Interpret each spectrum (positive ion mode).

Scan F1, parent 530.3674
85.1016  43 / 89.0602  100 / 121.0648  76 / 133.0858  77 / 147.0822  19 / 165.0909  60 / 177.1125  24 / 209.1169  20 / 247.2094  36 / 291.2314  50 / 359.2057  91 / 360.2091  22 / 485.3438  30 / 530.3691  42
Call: Small ions: 133.0858 C6H13O3+, 121.0648 C8H9O+, 89.0602 C4H9O2+, 85.1016 C6H13+. Commonly read as 133.0858 (polyethylene glycol unit), 89.0602 (polyethylene glycol unit), though other structures fit. Observed at 5.6 min.

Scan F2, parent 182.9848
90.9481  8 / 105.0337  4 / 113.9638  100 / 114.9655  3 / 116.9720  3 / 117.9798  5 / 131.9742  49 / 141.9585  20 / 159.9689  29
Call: Reads as inorganic or metal-containing ion. (p = 0.80). Observed at 5.6 min.

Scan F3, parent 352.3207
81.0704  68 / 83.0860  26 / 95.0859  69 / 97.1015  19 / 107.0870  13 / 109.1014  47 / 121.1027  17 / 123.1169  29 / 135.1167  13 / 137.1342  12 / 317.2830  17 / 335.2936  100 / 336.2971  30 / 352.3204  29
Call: The ion is C22H42NO2+. (p = 1.00). Observed at 5.7 min.

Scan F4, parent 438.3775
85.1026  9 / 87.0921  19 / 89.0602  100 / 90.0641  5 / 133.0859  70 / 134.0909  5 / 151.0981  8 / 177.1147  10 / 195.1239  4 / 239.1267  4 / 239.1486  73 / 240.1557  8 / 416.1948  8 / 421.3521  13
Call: Mass differences fit NH3 to 421.3521. Likely formula C23H48O6 ([M+NH4]+, ion C23H52NO6+). Likely class: Organooxygen compounds. (p = 0.88). Observed at 5.7 min.
Structure candidates for C23H48O6 [M+NH4]+, most likely first: 2-[2-[2-[2-(2-tridecoxyethoxy)ethoxy]ethoxy]ethoxy]ethanol, CCCCCCCCCCCCCOCCOCCOCCOCCOCCO 13%; CCCCCCCCCCCC(C)OCCOCCOCCOCCOCCO (in silico) 8%; CCCCCCCC(CCCCC)OCCOCCOCCOCCOCCO 3%; something else 76%

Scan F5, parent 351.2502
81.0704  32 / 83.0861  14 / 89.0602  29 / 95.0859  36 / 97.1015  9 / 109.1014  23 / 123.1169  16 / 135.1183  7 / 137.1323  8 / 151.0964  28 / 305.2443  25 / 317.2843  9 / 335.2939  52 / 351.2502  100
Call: Likely formula C19H36O4 ([M+Na]+, ion C19H36NaO4+). (p = 0.85). Observed at 5.7 min.

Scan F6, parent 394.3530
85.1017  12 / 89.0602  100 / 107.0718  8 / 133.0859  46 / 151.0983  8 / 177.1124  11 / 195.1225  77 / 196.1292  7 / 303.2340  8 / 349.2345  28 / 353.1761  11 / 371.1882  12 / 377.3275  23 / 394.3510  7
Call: Mass differences fit NH3 to 377.3275. [M+NH4]+ of C21H44O5; a weak lead is 2-[2-[2-(2-tridecoxyethoxy)ethoxy]ethoxy]ethanol, CCCCCCCCCCCCCOCCOCCOCCOCCO or something close to it. Likely class: Organooxygen compounds. A better scan would help confirm this. (p = 0.57). Observed at 5.7 min.
Structure candidates for C21H44O5 [M+NH4]+, most likely first: 2-[2-[2-(2-tridecoxyethoxy)ethoxy]ethoxy]ethanol, CCCCCCCCCCCCCOCCOCCOCCOCCO 57%; something else 43%

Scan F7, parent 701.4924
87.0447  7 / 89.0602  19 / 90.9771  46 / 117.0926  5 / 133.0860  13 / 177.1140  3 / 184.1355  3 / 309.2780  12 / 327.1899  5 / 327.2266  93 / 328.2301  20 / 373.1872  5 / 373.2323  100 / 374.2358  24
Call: Small ions: 133.0860 C6H13O3+, 89.0602 C4H9O2+, 87.0447 C4H7O2+. Commonly read as 89.0602 (polyethylene glycol unit), though other structures fit. Observed at 5.7 min.

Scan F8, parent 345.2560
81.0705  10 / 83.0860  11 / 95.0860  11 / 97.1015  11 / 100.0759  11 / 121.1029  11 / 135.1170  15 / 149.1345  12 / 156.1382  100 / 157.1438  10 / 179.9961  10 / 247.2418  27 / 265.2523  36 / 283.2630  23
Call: Small ions: 156.1382 C9H18NO+, 135.1170 C10H15+, 100.0759 C5H10NO+, 95.0860 C7H11+, 83.0860 C6H11+. Observed at 5.7 min.

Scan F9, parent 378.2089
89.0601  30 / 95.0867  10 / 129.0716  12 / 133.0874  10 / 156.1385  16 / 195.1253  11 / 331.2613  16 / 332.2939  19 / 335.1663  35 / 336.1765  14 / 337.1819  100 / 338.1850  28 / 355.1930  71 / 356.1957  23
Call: Small ions: 156.1385 C9H18NO+, 89.0601 C4H9O2+. Commonly read as 89.0601 (polyethylene glycol unit), though other structures fit. Observed at 5.7 min.

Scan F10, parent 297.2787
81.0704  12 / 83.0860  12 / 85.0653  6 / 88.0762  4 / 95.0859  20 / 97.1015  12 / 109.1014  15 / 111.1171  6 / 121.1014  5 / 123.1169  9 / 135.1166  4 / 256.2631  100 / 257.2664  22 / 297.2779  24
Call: Likely formula C19H36O2 ([M+H]+, ion C19H37O2+). Much of the strong signal is not assigned to this ion. Observed at 5.7 min.

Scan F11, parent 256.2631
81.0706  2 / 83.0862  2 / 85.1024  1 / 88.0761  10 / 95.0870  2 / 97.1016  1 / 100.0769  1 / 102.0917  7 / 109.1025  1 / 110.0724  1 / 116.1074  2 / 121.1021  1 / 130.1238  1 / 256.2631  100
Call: [M+H]+ of C16H33NO; probably Palmitamide, CCCCCCCCCCCCCCCC(N)=O or a near isomer. Likely class: Fatty Acyls. (p = 0.77). Observed at 5.7 min.
Structure candidates for C16H33NO [M+H]+, most likely first: Palmitamide, CCCCCCCCCCCCCCCC(N)=O 77%; something else 23%

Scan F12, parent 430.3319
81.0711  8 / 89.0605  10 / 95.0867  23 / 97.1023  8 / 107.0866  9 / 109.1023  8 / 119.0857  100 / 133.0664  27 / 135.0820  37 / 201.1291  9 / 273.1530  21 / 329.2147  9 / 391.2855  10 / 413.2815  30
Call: Ion formula probably C27H44NO3+. A better scan would help confirm this. (p = 0.82). Observed at 5.7 min.

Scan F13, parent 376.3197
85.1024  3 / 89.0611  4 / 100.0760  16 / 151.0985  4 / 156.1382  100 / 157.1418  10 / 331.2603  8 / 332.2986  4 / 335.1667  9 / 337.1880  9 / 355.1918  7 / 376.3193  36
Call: Small ions: 156.1382 C9H18NO+, 100.0760 C5H10NO+. Candidate ion formulas, none certain: C24H42NO2+, score 0.48. Observed at 5.7 min.

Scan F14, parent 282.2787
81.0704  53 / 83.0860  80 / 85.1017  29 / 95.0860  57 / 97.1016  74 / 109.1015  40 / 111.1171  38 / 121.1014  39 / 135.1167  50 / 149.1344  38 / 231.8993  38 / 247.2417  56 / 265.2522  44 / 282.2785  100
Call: Mass differences fit NH3 to 265.2522, H2O + NH3 to 247.2417. A weak lead: FA 18:1 amide, C18H35NO, [M+H]+. (p = 0.62). Observed at 5.7 min.

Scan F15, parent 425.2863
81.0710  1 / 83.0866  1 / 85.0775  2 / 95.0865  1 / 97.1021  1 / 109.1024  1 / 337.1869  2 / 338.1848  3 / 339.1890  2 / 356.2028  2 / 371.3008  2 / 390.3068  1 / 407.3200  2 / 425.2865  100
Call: The ion is C22H42NaO6+. A better scan would help confirm this. Observed at 5.7 min.

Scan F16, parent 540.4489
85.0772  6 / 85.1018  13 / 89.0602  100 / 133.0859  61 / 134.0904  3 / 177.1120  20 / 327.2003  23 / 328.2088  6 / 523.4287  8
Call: [M+NH4]+ of C28H58O8; a weak lead is CCCCCCCCCCCCCCOCCOCCOCCOCCOCCOCCOCCO or something close to it. Likely class: Organooxygen compounds. (p = 0.58). Observed at 5.8 min.
Structure candidates for C28H58O8 [M+NH4]+, most likely first: CCCCCCCCCCCCCCOCCOCCOCCOCCOCCOCCOCCO 58%; something else 42%

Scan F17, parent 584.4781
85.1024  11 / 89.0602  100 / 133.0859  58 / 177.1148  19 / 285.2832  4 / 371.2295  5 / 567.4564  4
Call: Small ions: 133.0859 C6H13O3+, 89.0602 C4H9O2+. Commonly read as 133.0859 (polyethylene glycol unit), 89.0602 (polyethylene glycol unit), though other structures fit. Observed at 5.8 min.

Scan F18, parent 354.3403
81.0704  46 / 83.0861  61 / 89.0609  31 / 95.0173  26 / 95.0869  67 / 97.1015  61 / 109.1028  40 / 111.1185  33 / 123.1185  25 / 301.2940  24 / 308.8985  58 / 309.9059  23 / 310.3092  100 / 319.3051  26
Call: Mass differences fit H2O + NH3 to 319.3051. Small ions: 97.1015 C7H13+, 83.0861 C6H11+, 81.0704 C6H9+. Observed at 5.8 min.

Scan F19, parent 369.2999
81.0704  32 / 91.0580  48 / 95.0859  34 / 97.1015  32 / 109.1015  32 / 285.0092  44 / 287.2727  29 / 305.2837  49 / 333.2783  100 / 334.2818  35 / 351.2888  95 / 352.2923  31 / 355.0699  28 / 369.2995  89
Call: Likely formula C22H40O4 ([M+H]+, ion C22H41O4+). Observed at 5.8 min.

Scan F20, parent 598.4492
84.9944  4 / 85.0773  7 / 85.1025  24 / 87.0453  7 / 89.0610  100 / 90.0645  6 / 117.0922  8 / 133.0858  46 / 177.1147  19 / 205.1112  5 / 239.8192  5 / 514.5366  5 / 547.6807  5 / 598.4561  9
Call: The ion is C30H64NO10+. A better scan would help confirm this. Observed at 5.8 min.

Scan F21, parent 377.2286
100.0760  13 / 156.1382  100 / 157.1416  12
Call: Small ions: 156.1382 C9H18NO+, 100.0760 C5H10NO+. Observed at 5.8 min.

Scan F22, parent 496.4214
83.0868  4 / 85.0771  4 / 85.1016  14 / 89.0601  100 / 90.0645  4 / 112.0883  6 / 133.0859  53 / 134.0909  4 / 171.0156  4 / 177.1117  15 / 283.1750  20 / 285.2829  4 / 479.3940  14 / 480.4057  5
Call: [M+NH4]+ of C26H54O7; a weak lead is 3,6,9,12,15,18-Hexaoxadotriacontan-1-ol, CCCCCCCCCCCCCCOCCOCCOCCOCCOCCOCCO or something close to it. Likely class: Organooxygen compounds. (p = 0.59). Observed at 5.8 min.
Structure candidates for C26H54O7 [M+NH4]+, most likely first: 3,6,9,12,15,18-Hexaoxadotriacontan-1-ol, CCCCCCCCCCCCCCOCCOCCOCCOCCOCCOCCO 59%; something else 41%

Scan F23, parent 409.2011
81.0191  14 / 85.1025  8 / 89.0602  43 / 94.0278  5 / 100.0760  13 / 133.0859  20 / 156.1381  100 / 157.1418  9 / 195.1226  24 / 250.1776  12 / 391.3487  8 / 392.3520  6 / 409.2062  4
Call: Small ions: 133.0859 C6H13O3+, 100.0760 C5H10NO+, 89.0602 C4H9O2+. Commonly read as 133.0859 (polyethylene glycol unit), 89.0602 (polyethylene glycol unit), though other structures fit. Observed at 5.8 min.

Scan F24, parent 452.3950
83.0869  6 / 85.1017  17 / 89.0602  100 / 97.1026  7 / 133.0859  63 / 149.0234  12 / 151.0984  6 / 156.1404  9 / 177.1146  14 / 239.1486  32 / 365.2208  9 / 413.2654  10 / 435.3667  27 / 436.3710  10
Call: [M+NH4]+ of C24H50O6; a weak lead is CCCCCCCCCCCCCCOCCOCCOCCOCCOCCO or something close to it. Likely class: Organooxygen compounds. (p = 0.55). Observed at 5.8 min.
Structure candidates for C24H50O6 [M+NH4]+, most likely first: CCCCCCCCCCCCCCOCCOCCOCCOCCOCCO 55%; something else 45%

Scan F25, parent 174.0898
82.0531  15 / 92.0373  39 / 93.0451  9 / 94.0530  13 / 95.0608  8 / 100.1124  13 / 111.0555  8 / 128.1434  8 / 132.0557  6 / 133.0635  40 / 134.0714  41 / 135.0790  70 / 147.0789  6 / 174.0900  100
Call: Small ions: 134.0714 C7H8N3+, 132.0557 C7H6N3+, 95.0608 C5H7N2+. Observed at 5.8 min.

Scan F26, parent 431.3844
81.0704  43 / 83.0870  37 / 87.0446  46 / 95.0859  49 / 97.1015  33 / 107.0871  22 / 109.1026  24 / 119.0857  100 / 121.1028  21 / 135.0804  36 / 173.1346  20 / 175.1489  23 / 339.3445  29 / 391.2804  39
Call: Small ions: 135.0804 C9H11O+, 119.0857 C9H11+, 95.0859 C7H11+, 87.0446 C4H7O2+, 81.0704 C6H9+. Candidate ion formulas, none certain: C24H51N2O4+, score 0.22. Observed at 5.8 min.

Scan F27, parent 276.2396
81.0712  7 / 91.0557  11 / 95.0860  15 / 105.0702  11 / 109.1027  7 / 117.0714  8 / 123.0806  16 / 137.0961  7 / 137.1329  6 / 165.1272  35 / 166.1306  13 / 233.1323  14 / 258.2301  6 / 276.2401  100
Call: Mass differences fit H2O to 258.2301. Ion formula probably C19H31O+. The selected precursor is its M+1 isotope peak. Observed at 5.8 min.

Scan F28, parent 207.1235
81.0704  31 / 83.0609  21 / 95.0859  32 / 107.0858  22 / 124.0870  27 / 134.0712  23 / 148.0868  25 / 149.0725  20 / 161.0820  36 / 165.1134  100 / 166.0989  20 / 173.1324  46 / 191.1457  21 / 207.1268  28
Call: Mass differences fit C2H2O to 165.1134, C2H6O to 161.0820. Ion formula probably C10H15N4O+. A better scan would help confirm this. (p = 0.86). Observed at 5.8 min.

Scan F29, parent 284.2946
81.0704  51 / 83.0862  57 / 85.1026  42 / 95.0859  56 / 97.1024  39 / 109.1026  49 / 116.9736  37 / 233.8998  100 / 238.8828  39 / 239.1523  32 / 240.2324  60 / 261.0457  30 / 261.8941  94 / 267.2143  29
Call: Small ions: 83.0862 C6H11+, 81.0704 C6H9+. Observed at 5.8 min.

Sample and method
Listed for the study as a whole: Homo sapiens, environmental samples
Instrument: Orbitrap (Q-Exactive)
Preparation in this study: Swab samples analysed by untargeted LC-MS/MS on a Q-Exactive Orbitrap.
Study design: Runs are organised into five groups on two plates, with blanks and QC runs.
Material: swab
MassIVE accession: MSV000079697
